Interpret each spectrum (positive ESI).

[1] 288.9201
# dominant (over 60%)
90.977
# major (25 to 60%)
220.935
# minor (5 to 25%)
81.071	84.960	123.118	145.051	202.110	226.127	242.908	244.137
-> Reads as inorganic or metal-containing ion. This scan alone may not settle the call. Estimated probability 0.73. Retention 3.5 min.

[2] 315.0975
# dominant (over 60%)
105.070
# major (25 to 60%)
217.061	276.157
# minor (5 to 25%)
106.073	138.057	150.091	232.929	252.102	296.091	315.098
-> Ranked ion formulas (unconfirmed): C16H15N2O5+ (55% of fragment height). If right, neutral C16H14N2O5, [M+H]+. Under C16H15N2O5+: main product ions: 217.061 C11H9N2O3+, 105.070 C8H9+. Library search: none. Retention 3.4 min.

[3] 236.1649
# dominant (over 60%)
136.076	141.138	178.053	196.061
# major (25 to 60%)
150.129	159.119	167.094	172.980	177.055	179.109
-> By mass alone: 141.138 C8H17N2+, 136.076 C8H10NO+. No confident formula. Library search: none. Retention 3.5 min.

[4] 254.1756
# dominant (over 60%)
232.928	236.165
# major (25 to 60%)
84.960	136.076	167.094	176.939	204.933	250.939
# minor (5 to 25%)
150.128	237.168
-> Ion formula C14H24NO3+; adduct and structure open. This ion alone may not settle the call. Retention 3.5 min.

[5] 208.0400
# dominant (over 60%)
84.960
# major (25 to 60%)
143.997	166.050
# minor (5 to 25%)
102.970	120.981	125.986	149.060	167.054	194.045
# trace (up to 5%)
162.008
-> Likely calcium adduct ion: CaC7H10N3O2+. This scan alone may not settle the call. Estimated probability 0.78. Retention 3.5 min.

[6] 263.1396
# dominant (over 60%)
263.139 [C14H19N2O3+ precursor]
# major (25 to 60%)
166.050 [C8H8NO3+ (loss of C6H11N)]
# minor (5 to 25%)
138.057	178.051	193.063
# trace (up to 5%)
81.071 [C6H9+]	102.092 [C5H12NO+]	123.118	150.057	240.914
-> Ion formula probably C14H19N2O3+. This scan alone may not settle the call. Estimated probability 0.76. Retention 3.4 min.
Structure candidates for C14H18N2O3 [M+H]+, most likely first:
  Methohexital, C=CCC1(C(C)C#CCC)C(=O)NC(=O)N(C)C1=O: 0.35
  not listed: 0.65

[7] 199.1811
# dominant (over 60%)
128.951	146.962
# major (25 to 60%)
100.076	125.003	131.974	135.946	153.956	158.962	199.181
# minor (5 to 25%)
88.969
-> Ion formula probably C11H23N2O+. This spectrum alone may not be enough to confirm it. Some main peaks are unassigned, so the spectrum may be mixed. Retention 3.5 min.

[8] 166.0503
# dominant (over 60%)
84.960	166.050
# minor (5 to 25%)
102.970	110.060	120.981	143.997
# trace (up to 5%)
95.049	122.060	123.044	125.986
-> Ion formula probably C8H8NO3+. Possibly formed in the source. Some main peaks are unassigned, so the spectrum may be mixed. Retention 3.4 min.

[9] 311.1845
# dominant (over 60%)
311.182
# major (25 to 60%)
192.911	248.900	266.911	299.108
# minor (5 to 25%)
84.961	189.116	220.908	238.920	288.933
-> No confident formula. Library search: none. Retention 3.4 min.

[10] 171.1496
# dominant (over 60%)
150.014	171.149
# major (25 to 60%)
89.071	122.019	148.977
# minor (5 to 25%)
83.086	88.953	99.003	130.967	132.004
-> Ion formula probably C9H19N2O+. This spectrum alone may not be enough to confirm it. Some main peaks are unassigned, so the spectrum may be mixed. Retention 3.4 min.

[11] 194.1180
# dominant (over 60%)
194.118 [C11H16NO2+ precursor]
# major (25 to 60%)
135.044 [C8H7O2+ (loss of C3H9N)]
# minor (5 to 25%)
113.964	131.974	136.048	150.055 [C8H8NO2+ (loss of C3H8)]	178.050
# trace (up to 5%)
107.049 [C7H7O+ (loss of C4H9NO)]	110.060 [C6H8NO+ (loss of C5H8O)]	166.050
-> Likely formula C11H15NO2 ([M+H]+, ion C11H16NO2+). Estimated probability 0.74. Retention 3.4 min.

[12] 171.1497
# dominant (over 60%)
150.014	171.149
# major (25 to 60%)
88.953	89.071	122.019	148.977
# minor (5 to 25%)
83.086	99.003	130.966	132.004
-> Ion formula probably C9H19N2O+. This spectrum alone may not be enough to confirm it. Some main peaks are unassigned, so the spectrum may be mixed. Retention 3.5 min.

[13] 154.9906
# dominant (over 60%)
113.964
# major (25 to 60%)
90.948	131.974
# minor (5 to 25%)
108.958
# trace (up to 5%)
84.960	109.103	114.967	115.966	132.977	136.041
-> Reads as inorganic or metal-containing ion. Estimated probability 0.80. Retention 3.4 min.

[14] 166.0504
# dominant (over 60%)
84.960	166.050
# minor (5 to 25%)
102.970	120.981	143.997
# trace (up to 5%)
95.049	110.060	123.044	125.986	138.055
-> Likely calcium adduct ion: CaC2H12N3O3+. Estimated probability 0.59. Retention 3.5 min.

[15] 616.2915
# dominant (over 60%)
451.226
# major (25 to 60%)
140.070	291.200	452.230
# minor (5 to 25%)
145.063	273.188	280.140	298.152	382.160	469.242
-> No confident formula. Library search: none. Retention 3.4 min.

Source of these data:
Organism or sample type: Zea mays
Instrument: Q-Exactive
Preparation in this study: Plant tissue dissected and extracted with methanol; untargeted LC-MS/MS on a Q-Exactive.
Extract: methanol
Treatment: untreated control
Material: corn plant tissue
Study: Corn-Bacillus Interaction V
